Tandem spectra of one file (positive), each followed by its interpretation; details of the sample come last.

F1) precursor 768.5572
86.092   52; 146.982   467; 184.073   1000 [C5H15NO4P+]; 185.077   94; 563.500   88 [C36H67O4+]; 565.512   44; 585.485   138 [C38H65O4+ (loss of C5H14NO4P)]; 707.502   58 [C41H72O7P+ (loss of C2H7NO)]; 708.515   49; 709.472   109; 709.487   86; 710.514   44 [C40H73NO7P+ (loss of C3H6O)]; 711.488   70; 768.560   86 [C43H79NO8P+ (precursor)]
What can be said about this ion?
Tentative composition C43H79NO8P+. Eluted at 6.3 min.

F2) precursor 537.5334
103.917   45; 225.043   43; 252.270   92; 255.236   45; 264.269   94 [C18H34N+]; 265.274   55; 281.258   43 [C17H33N2O+]; 281.293   58 [C18H37N2+]; 282.278   1000 [C18H36NO+]; 283.282   132; 284.290   78; 299.303   116; 301.211   39; 402.288   45
Best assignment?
[M+H]+ of C34H68N2O2; a weak lead is N-[2-(hexadecanoylamino)ethyl]hexadecanamide, CCCCCCCCCCCCCCCC(=O)NCCNC(=O)CCCCCCCCCCCCCCC or something close to it. A better scan would help confirm this. Eluted at 7.3 min.
Structure candidates for C34H68N2O2 [M+H]+, most likely first: N-[2-(hexadecanoylamino)ethyl]hexadecanamide, CCCCCCCCCCCCCCCC(=O)NCCNC(=O)CCCCCCCCCCCCCCC (0.70); none of these (0.30)

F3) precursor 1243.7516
126.052   56; 138.058   87; 146.981   78; 168.049   77 [C4H10NO6+]; 184.070   75; 186.077   296 [C11H10N2O+•]; 187.083   68; 204.086   1000 [C8H14NO5+]; 204.159   61 [C10H22NO3+]; 227.091   56 [C11H15O5+]; 264.273   164; 366.139   921 [C14H24NO10+]; 367.141   191; 518.496   92
Annotation?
Tentative composition C60H111N2O24+. Likely class: Sphingolipids. Eluted at 6.3 min.
Structure candidates for C60H110N2O24 [M+H]+, most likely first: Gb4Cer t18:0/16:1, CCCCCCCCCC=CCCCCC(=O)NC(COC1OC(CO)C(OC2OC(CO)C(OC3OC(CO)C(O)C(OC4OC(CO)C(O)C(O)C4NC(C)=O)C3O)C(O)C2O)C(O)C1O)C(O)C(O)CCCCCCCCCCCCCC (0.28); GA1 t18:0/16:1, CCCCCCC=CCCCCCCCC(=O)NC(COC1OC(CO)C(OC2OC(CO)C(OC3OC(CO)C(O)C(OC4OC(CO)C(O)C(O)C4O)C3NC(C)=O)C(O)C2O)C(O)C1O)C(O)C(O)CCCCCCCCCCCCCC (0.27); iGb4Cer t18:0/16:1, CCCCCCCCCC=CCCCCC(=O)NC(COC1OC(CO)C(OC2OC(CO)C(O)C(OC3OC(CO)C(O)C(OC4OC(CO)C(O)C(O)C4NC(C)=O)C3O)C2O)C(O)C1O)C(O)C(O)CCCCCCCCCCCCCC (0.08); none of these (0.37)

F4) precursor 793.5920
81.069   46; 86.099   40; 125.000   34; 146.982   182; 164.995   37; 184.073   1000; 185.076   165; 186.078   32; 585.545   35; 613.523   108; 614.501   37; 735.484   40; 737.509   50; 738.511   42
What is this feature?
Likely the lipid PC 38:4 (C46H84NO8P, [M+H-H2O]+). The selected precursor is its M+1 isotope peak. Eluted at 6.0 min.

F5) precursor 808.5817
146.982   1000 [C2H5NaO4P+]; 164.992   115 [C2H7NaO5P+]; 184.073   939; 603.534   122; 623.498   164; 625.515   268; 626.519   163 [C35H74NNaO4P+ (loss of C9H10O4)]; 627.531   102; 747.490   117; 749.510   178 [C41H75NaO8P+ (loss of C3H9N)]; 750.516   80; 751.520   137 [C41H77NaO8P+ (loss of C3H7N)]; 806.562   126; 808.578   290 [C44H84NNaO8P+ (precursor)]
Annotation?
The ion is C44H84NNaO8P+. Likely class: Glycerophospholipids. A better scan would help confirm this. Eluted at 6.1 min.

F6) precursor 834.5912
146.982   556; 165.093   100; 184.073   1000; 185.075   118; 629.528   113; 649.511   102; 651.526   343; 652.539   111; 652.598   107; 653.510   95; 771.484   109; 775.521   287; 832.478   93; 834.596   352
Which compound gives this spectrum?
Tentatively the lipid PC 40:7 (C48H82NO8P, [M+H]+). The selected precursor is its M+2 isotope peak. Eluted at 5.9 min.

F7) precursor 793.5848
146.982   312; 184.073   1000 [C5H15NO4P+]; 185.075   171; 186.076   63; 247.078   32; 591.535   47; 605.548   34; 606.554   31; 611.518   42; 613.513   52; 737.504   90; 749.511   49; 782.561   32; 790.618   46
Best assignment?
Likely the lipid SM 40:6;O3 (C45H81N2O7P, [M+H]+). Eluted at 6.3 min.

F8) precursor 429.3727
149.093   126; 151.076   158 [C9H11O2+]; 163.109   248; 165.090   1000 [C10H13O2+]; 166.094   168; 167.069   286; 177.090   300 [C11H13O2+]; 179.107   262; 189.090   148 [C12H13O2+]; 191.107   306 [C12H15O2+]; 205.122   154 [C13H17O2+]; 219.136   225 [C14H19O2+]; 233.152   240 [C15H21O2+ (loss of C14H28)]; 429.373   161 [C29H49O2+ (precursor)]
What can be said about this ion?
Tentative composition C29H49O2+. Eluted at 7.4 min.
Structure candidates, most likely first: Cc1c(C)c2c(c(C)c1O)C=CC(C)(CCCC(C)CCCC(C)CCCC(C)C)O2 as [M+H]+ (0.30); Tocopherylquinone, CC1=C(C)C(=O)C(CCC(C)(O)CCCC(C)CCCC(C)CCCC(C)C)=C(C)C1=O as [M+H-H2O]+ (0.07); none of these (0.63)

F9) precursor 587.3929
79.055   86; 121.102   94; 149.131   104; 165.057   99; 165.090   1000 [C10H13O2+]; 166.099   84; 177.092   76 [C11H13O2+]; 184.070   107; 196.100   89; 203.136   79; 274.147   81; 371.253   102; 374.352   81; 558.032   84
What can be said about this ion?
Tentative composition C35H55O7+. A better scan would help confirm this. Eluted at 4.7 min.

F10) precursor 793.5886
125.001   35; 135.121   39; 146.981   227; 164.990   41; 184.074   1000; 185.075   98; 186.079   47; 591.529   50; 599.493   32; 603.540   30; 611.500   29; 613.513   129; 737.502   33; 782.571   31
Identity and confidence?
Likely the lipid PC 38:4 (C46H84NO8P, [M+H-H2O]+). The selected precursor is its M+1 isotope peak. Eluted at 6.2 min.

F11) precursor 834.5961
86.095   155; 146.981   787; 147.982   84; 184.073   1000 [C5H15NO4P+]; 185.076   134; 629.550   82 [C41H73O4+]; 647.510   87; 649.516   188; 651.529   262; 652.529   121; 773.518   155; 775.521   294 [C45H76O8P+ (loss of C3H9N)]; 776.526   87; 834.590   302 [C48H85NO8P+ (precursor)]
What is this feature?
Ion C48H85NO8P+, likely [M+H]+ of C48H84NO8P; structure open. Likely class: Glycerophospholipids. A better scan would help confirm this. Eluted at 6.1 min.

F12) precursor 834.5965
86.095   93; 117.048   95; 146.982   482; 184.073   1000 [C5H15NO4P+]; 185.077   120; 201.148   81 [C11H21O3+]; 262.048   84; 649.508   113 [C42H67NO4+•]; 651.532   240; 773.520   91; 775.523   158 [C45H76O8P+ (loss of C3H9N)]; 776.526   118; 778.634   93; 834.595   201 [C48H85NO8P+ (precursor)]
Identity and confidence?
Likely the lipid PC 40:6 (C48H84NO8P, [M+H]+). Eluted at 6.4 min.

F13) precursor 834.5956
86.095   88 [C5H12N+]; 123.118   81; 146.981   443; 184.074   1000 [C5H15NO4P+]; 267.263   72; 649.519   140; 650.432   88; 651.462   79; 651.528   192; 652.536   113; 773.505   125; 775.526   153 [C45H76O8P+ (loss of C3H9N)]; 776.531   157 [C45H77O8P+•]; 834.594   205 [C48H85NO8P+ (precursor)]
Best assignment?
Ion C48H85NO8P+, likely [M+H]+ of C48H84NO8P; structure open. Likely class: Glycerophospholipids. Eluted at 6.0 min.

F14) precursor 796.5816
86.094   72; 146.982   833; 162.956   54; 164.989   58; 184.073   1000 [C5H15NO4P+]; 185.076   133; 591.537   148 [C41H69NO+•]; 613.516   137 [C40H69O4+ (loss of C5H14NO4P)]; 614.521   99; 615.526   106; 737.510   104 [C42H74O8P+ (loss of C3H9N)]; 738.508   87 [C41H73NO8P+ (loss of C4H10)]; 782.579   48; 796.577   177 [C45H83NO8P+ (precursor)]
Identity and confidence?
Tentative composition C45H83NO8P+. Eluted at 6.2 min.

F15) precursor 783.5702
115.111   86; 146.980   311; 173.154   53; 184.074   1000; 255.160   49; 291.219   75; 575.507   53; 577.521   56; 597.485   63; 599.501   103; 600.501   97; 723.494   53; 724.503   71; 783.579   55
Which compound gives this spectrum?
The ion is C42H82NNaO8P+. Likely class: Glycerophospholipids. The selected precursor is its M+1 isotope peak. Eluted at 7.3 min.

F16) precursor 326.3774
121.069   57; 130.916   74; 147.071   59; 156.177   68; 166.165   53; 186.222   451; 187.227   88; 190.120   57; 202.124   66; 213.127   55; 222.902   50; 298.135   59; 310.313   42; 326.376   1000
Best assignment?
[M]+ of C22H48N; a weak lead is Didecyl-dimethylammonium, CCCCCCCCCC[N+](C)(C)CCCCCCCCCC or something close to it. Eluted at 4.5 min.

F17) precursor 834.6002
86.094   150; 146.982   1000; 183.137   123 [C11H19O2+]; 184.074   907 [C5H15NO4P+]; 185.075   189; 341.301   142; 629.559   136 [C38H78O4P+]; 649.518   125; 650.529   125; 651.528   397; 652.530   206 [C42H70NO4+ (loss of C6H15O4P)]; 775.522   179 [C45H76O8P+ (loss of C3H9N)]; 776.525   191; 834.592   309 [C48H85NO8P+ (precursor)]
What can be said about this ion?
The ion is C48H85NO8P+. Likely class: Glycerophospholipids. A better scan would help confirm this. Eluted at 6.1 min.

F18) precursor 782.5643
86.098   187; 95.082   149; 146.981   762 [C2H5NaO4P+]; 164.989   114; 184.074   1000; 226.949   88; 506.852   88; 577.513   118 [C35H70NaO4+]; 578.526   91; 599.494   291; 600.521   91; 723.497   219; 780.550   124; 782.559   257 [C42H82NNaO8P+ (precursor)]
Identity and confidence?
Tentative composition C42H82NNaO8P+. Likely class: Glycerophospholipids. Eluted at 8.0 min.

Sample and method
Organism or sample type: Mus musculus
MS platform: impact
This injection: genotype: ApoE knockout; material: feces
Dataset: ApoE-Knockout Mice Hypoxia Antibiotics
